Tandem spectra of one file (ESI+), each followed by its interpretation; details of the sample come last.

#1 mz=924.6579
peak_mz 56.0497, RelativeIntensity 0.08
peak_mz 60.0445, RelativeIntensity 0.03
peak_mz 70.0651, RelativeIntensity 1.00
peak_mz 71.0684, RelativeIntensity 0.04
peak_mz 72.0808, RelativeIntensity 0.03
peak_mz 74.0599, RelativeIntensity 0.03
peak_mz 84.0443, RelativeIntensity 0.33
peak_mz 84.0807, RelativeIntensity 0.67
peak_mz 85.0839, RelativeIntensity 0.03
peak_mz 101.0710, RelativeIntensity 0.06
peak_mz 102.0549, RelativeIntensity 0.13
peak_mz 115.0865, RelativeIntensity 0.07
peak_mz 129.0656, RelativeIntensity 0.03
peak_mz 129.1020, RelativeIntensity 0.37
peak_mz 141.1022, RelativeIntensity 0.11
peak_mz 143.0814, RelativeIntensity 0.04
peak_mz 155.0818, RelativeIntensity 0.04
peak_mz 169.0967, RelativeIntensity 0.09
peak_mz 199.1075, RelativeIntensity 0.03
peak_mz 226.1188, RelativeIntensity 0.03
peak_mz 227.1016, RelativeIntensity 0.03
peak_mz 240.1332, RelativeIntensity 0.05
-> Fragments with one fitting formula: 169.0967 C8H13N2O2+, 141.1022 C7H13N2O+, 115.0865 C5H11N2O+, 102.0549 C4H8NO2+, 101.0710 C4H9N2O+, 84.0807 C5H10N+, 84.0443 C4H6NO+, 70.0651 C4H8N+, 56.0497 C3H6N+. No formula scored well. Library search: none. tR 223 s.

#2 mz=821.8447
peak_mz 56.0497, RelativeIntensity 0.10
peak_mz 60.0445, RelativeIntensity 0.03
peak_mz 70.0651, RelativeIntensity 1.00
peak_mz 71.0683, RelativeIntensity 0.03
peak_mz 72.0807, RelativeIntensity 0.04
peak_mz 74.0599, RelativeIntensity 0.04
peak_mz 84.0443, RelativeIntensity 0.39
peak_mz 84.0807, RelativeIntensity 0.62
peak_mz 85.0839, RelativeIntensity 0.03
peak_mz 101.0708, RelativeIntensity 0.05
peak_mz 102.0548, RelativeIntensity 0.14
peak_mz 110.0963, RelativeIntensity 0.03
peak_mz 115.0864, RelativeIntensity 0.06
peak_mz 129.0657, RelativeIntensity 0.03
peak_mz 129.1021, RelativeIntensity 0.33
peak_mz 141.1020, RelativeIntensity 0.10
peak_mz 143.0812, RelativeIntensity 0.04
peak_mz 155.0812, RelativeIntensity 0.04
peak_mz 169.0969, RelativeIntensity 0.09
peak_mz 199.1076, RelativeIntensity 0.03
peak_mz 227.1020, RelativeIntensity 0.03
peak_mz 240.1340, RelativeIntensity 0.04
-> Fragments with one fitting formula: 169.0969 C8H13N2O2+, 141.1020 C7H13N2O+, 115.0864 C5H11N2O+, 102.0548 C4H8NO2+, 84.0807 C5H10N+, 84.0443 C4H6NO+, 70.0651 C4H8N+, 56.0497 C3H6N+. No formula scored well. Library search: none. tR 220 s.

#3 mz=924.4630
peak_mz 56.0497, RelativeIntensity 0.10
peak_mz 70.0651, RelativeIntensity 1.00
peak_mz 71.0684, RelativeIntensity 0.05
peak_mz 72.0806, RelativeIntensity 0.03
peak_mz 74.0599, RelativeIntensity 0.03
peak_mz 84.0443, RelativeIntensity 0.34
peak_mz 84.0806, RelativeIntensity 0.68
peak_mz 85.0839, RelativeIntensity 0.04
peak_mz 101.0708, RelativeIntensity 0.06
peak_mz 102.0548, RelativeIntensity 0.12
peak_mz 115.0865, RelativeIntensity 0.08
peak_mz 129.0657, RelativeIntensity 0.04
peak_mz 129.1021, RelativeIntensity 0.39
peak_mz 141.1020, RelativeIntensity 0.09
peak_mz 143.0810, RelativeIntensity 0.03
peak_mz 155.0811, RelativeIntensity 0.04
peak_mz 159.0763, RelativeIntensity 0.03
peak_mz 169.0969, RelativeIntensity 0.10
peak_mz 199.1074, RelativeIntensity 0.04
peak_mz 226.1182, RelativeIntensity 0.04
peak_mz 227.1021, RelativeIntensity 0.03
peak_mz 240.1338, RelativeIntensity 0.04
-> Fragments with one fitting formula: 169.0969 C8H13N2O2+, 141.1020 C7H13N2O+, 115.0865 C5H11N2O+, 102.0548 C4H8NO2+, 101.0708 C4H9N2O+, 84.0806 C5H10N+, 84.0443 C4H6NO+, 70.0651 C4H8N+, 56.0497 C3H6N+. No formula scored well. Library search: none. tR 221 s.

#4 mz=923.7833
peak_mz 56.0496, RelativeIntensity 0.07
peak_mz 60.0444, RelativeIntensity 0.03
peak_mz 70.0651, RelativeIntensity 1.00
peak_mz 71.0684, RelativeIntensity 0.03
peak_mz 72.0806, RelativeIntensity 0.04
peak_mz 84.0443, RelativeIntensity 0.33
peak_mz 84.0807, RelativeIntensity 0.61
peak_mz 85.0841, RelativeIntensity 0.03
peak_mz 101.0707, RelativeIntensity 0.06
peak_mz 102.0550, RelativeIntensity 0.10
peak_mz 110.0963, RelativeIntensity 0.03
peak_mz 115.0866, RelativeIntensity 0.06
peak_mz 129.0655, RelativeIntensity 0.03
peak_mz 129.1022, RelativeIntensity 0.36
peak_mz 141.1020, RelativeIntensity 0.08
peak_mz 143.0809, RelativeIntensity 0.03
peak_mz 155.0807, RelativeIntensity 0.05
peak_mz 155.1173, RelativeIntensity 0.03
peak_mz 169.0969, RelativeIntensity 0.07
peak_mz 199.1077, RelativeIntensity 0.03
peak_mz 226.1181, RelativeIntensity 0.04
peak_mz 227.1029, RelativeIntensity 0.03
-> Fragments with one fitting formula: 169.0969 C8H13N2O2+, 141.1020 C7H13N2O+, 115.0866 C5H11N2O+, 102.0550 C4H8NO2+, 101.0707 C4H9N2O+, 84.0807 C5H10N+, 84.0443 C4H6NO+, 70.0651 C4H8N+, 56.0496 C3H6N+. No formula scored well. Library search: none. tR 223 s.

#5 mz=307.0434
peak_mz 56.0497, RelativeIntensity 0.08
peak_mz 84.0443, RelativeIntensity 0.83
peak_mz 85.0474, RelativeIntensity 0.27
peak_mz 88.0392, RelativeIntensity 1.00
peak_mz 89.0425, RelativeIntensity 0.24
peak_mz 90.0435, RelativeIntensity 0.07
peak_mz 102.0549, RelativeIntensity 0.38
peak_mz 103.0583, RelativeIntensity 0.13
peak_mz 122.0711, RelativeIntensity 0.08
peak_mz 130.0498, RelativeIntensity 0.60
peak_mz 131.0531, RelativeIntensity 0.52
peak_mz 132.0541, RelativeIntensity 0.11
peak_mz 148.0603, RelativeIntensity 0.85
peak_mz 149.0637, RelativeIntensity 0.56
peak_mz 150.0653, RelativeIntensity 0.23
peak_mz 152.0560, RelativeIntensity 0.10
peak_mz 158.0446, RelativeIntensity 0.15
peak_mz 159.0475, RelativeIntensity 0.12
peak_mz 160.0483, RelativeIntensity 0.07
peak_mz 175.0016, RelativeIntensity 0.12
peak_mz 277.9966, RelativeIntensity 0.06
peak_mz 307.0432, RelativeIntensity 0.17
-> Mass differences fit C5H8O4 to 175.0016. Fragments with one fitting formula: 158.0446 C6H8NO4+, 148.0603 C5H10NO4+, 130.0498 C5H8NO3+, 122.0711 C6H8N3+, 102.0549 C4H8NO2+, 88.0392 C3H6NO2+, 84.0443 C4H6NO+, 56.0497 C3H6N+. Candidate ion formulas, none certain: C8H12N4O7P+ (score 0.24, explains 56%). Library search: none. tR 63 s.

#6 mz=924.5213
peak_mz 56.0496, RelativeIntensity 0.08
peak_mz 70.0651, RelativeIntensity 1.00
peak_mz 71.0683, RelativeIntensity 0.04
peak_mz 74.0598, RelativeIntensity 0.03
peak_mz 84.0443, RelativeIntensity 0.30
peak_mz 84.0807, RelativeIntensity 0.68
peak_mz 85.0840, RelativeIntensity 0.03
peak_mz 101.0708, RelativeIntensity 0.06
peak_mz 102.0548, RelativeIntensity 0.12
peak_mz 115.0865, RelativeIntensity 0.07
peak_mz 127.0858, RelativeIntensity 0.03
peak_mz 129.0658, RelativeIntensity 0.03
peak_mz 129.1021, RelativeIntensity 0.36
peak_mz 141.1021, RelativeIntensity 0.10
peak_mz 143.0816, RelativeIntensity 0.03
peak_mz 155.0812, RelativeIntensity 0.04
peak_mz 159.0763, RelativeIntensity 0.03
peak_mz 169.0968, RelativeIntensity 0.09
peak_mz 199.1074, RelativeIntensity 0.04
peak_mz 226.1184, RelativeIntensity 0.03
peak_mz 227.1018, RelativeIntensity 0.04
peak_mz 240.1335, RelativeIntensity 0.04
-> Fragments with one fitting formula: 169.0968 C8H13N2O2+, 141.1021 C7H13N2O+, 115.0865 C5H11N2O+, 102.0548 C4H8NO2+, 101.0708 C4H9N2O+, 84.0807 C5H10N+, 84.0443 C4H6NO+, 70.0651 C4H8N+, 56.0496 C3H6N+. No formula scored well. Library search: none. tR 222 s.

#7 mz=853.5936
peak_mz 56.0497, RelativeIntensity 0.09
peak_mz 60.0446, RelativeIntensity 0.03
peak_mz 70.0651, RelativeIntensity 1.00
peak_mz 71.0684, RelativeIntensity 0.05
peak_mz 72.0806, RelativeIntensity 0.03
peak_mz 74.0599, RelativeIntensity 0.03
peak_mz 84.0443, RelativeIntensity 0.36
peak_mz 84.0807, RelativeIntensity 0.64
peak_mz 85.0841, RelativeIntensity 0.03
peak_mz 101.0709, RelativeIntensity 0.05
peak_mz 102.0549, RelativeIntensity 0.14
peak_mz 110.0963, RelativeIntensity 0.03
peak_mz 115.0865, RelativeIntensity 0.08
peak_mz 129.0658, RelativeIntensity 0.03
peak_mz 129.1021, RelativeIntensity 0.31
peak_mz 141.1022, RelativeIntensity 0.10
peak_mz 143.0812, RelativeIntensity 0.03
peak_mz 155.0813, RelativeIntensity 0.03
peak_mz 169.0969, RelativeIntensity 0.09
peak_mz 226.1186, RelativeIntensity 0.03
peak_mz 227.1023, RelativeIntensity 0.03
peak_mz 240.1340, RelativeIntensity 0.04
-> Fragments with one fitting formula: 169.0969 C8H13N2O2+, 141.1022 C7H13N2O+, 115.0865 C5H11N2O+, 102.0549 C4H8NO2+, 101.0709 C4H9N2O+, 84.0807 C5H10N+, 84.0443 C4H6NO+, 70.0651 C4H8N+, 56.0497 C3H6N+. No formula scored well. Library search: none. tR 223 s.

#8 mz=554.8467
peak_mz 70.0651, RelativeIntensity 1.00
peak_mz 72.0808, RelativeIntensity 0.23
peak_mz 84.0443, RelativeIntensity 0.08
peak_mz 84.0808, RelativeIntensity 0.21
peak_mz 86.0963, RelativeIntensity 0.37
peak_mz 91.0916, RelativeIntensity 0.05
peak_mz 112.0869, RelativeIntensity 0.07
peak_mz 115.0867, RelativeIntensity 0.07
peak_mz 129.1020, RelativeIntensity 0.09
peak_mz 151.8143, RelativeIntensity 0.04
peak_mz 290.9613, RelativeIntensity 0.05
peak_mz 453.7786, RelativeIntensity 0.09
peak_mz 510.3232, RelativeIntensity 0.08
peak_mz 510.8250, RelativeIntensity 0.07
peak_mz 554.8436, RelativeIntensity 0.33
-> Fragments with one fitting formula: 115.0867 C5H11N2O+, 112.0869 C5H10N3+, 86.0963 C5H12N+, 84.0808 C5H10N+, 84.0443 C4H6NO+, 72.0808 C4H10N+, 70.0651 C4H8N+. No formula scored well. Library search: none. tR 209 s.

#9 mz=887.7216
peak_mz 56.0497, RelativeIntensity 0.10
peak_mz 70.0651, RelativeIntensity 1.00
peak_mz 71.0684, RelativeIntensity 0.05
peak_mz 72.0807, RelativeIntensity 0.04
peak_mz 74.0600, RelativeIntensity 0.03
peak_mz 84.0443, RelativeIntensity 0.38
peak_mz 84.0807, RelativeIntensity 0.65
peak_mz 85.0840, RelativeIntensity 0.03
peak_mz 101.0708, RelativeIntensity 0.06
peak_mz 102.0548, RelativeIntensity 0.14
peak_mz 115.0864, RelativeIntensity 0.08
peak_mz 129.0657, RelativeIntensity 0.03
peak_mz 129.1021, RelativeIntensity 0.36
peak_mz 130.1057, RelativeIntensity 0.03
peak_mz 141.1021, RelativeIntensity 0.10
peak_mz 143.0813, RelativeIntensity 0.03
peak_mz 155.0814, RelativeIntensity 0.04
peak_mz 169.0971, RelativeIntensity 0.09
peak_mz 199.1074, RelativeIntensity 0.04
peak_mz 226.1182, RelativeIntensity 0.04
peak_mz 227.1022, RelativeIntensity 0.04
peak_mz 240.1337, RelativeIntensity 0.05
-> Fragments with one fitting formula: 169.0971 C8H13N2O2+, 141.1021 C7H13N2O+, 115.0864 C5H11N2O+, 102.0548 C4H8NO2+, 101.0708 C4H9N2O+, 84.0807 C5H10N+, 84.0443 C4H6NO+, 70.0651 C4H8N+, 56.0497 C3H6N+. No formula scored well. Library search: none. tR 223 s.

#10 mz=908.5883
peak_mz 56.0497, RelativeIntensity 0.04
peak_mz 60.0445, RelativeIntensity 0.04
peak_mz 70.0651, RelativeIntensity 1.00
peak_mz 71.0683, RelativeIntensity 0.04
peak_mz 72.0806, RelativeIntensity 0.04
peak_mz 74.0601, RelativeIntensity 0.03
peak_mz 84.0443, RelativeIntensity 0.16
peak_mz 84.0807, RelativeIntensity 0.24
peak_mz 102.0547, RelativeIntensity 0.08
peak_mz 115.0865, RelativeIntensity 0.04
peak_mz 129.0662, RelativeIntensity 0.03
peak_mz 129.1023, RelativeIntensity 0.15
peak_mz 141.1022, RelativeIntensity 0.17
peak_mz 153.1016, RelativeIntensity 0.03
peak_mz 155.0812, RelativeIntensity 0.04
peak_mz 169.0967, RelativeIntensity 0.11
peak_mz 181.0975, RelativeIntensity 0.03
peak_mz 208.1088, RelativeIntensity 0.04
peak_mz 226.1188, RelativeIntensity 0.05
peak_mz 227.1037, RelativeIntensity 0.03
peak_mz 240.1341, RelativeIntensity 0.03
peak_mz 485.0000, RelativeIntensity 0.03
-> Fragments with one fitting formula: 169.0967 C8H13N2O2+, 141.1022 C7H13N2O+, 102.0547 C4H8NO2+, 84.0807 C5H10N+, 84.0443 C4H6NO+, 70.0651 C4H8N+. No formula scored well. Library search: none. tR 213 s.

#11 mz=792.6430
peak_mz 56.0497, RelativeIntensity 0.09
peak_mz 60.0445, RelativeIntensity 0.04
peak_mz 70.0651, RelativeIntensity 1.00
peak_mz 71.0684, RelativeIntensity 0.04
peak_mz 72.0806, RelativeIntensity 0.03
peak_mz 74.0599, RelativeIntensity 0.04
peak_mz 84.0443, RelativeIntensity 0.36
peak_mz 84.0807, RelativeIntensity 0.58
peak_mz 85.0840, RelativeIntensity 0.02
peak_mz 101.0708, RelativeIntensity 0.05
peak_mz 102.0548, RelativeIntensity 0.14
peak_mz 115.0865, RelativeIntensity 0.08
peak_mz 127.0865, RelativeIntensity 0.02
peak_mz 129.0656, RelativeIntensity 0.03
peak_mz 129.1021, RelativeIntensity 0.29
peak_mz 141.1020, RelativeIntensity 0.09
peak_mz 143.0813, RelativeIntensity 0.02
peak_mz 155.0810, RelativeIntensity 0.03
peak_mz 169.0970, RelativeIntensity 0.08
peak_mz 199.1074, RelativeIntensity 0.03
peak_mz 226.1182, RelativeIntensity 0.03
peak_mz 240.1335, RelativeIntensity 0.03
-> Fragments with one fitting formula: 169.0970 C8H13N2O2+, 141.1020 C7H13N2O+, 115.0865 C5H11N2O+, 102.0548 C4H8NO2+, 84.0807 C5H10N+, 84.0443 C4H6NO+, 70.0651 C4H8N+, 56.0497 C3H6N+. No formula scored well. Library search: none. tR 224 s.

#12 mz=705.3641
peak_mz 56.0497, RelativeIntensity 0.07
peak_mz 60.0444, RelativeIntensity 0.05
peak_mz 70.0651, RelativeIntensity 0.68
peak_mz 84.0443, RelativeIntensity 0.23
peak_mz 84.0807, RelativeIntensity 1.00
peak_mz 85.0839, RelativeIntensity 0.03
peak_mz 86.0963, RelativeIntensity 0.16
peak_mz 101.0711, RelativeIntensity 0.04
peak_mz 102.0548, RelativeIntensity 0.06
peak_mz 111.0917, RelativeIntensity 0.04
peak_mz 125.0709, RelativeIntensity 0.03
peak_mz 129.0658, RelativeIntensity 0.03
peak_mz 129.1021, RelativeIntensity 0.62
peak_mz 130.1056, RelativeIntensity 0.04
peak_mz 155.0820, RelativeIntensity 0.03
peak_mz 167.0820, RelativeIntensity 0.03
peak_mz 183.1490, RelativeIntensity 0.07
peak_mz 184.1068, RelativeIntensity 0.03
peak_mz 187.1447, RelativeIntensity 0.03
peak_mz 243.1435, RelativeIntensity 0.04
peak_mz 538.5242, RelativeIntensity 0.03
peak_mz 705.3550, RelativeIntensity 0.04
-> Fragments with one fitting formula: 102.0548 C4H8NO2+, 86.0963 C5H12N+, 84.0807 C5H10N+, 84.0443 C4H6NO+, 70.0651 C4H8N+, 56.0497 C3H6N+. No formula scored well. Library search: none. tR 196 s.

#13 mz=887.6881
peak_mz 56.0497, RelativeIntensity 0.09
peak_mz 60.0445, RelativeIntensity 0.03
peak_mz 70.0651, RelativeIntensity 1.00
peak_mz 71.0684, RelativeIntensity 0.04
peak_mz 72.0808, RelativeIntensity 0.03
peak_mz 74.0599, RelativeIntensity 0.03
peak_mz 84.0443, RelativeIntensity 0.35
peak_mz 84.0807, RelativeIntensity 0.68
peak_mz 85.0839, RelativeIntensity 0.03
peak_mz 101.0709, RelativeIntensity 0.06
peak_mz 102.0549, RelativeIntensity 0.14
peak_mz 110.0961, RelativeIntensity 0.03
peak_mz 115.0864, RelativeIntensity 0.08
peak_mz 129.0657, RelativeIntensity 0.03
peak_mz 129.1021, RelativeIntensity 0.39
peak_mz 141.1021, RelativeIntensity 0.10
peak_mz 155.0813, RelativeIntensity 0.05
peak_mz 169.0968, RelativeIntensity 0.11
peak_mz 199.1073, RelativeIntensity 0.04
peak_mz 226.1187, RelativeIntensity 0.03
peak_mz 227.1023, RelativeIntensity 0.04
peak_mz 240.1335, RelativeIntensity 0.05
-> Fragments with one fitting formula: 169.0968 C8H13N2O2+, 141.1021 C7H13N2O+, 115.0864 C5H11N2O+, 102.0549 C4H8NO2+, 101.0709 C4H9N2O+, 84.0807 C5H10N+, 84.0443 C4H6NO+, 70.0651 C4H8N+, 56.0497 C3H6N+. No formula scored well. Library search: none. tR 222 s.

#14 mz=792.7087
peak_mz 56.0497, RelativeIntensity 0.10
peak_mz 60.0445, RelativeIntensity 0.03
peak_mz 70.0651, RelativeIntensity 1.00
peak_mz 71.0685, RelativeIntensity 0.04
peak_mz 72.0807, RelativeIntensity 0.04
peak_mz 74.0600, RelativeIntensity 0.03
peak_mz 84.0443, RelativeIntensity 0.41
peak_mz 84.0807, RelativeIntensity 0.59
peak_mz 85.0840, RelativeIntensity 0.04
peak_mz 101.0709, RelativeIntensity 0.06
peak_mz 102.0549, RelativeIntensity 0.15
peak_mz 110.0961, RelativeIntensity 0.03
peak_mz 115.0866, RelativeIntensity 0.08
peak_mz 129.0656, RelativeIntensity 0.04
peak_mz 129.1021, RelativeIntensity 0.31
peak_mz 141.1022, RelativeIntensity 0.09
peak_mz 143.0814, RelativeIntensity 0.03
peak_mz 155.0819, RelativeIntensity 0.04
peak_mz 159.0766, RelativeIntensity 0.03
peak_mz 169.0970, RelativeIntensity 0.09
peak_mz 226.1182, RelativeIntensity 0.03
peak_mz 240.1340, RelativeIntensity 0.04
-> Fragments with one fitting formula: 169.0970 C8H13N2O2+, 141.1022 C7H13N2O+, 115.0866 C5H11N2O+, 102.0549 C4H8NO2+, 101.0709 C4H9N2O+, 84.0807 C5H10N+, 84.0443 C4H6NO+, 70.0651 C4H8N+, 56.0497 C3H6N+. No formula scored well. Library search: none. tR 219 s.

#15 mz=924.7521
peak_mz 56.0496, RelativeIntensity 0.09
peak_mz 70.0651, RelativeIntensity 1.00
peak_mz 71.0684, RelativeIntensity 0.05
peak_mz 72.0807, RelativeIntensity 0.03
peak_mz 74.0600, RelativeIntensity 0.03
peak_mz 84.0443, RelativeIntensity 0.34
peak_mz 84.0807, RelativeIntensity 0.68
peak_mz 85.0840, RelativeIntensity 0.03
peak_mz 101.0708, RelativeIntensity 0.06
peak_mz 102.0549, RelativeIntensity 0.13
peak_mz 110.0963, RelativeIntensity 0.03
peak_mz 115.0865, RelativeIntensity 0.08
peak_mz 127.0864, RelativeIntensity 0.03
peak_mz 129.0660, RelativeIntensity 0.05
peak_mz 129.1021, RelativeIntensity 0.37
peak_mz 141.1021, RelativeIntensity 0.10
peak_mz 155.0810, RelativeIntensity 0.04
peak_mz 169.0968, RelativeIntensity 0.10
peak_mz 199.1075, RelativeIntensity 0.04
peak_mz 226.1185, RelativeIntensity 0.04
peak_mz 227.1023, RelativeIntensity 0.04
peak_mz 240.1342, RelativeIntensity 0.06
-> Fragments with one fitting formula: 169.0968 C8H13N2O2+, 141.1021 C7H13N2O+, 115.0865 C5H11N2O+, 102.0549 C4H8NO2+, 101.0708 C4H9N2O+, 84.0807 C5H10N+, 84.0443 C4H6NO+, 70.0651 C4H8N+, 56.0496 C3H6N+. No formula scored well. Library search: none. tR 222 s.

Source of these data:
Species: Mus musculus
Acquired on: Q Exactive
Study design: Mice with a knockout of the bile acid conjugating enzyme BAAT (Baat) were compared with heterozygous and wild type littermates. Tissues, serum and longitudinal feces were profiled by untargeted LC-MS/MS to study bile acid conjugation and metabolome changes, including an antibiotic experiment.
Genotype: wild type
Material: feces
Extract: 70% methanol
Dataset: BAAT knockout mouse metabolome
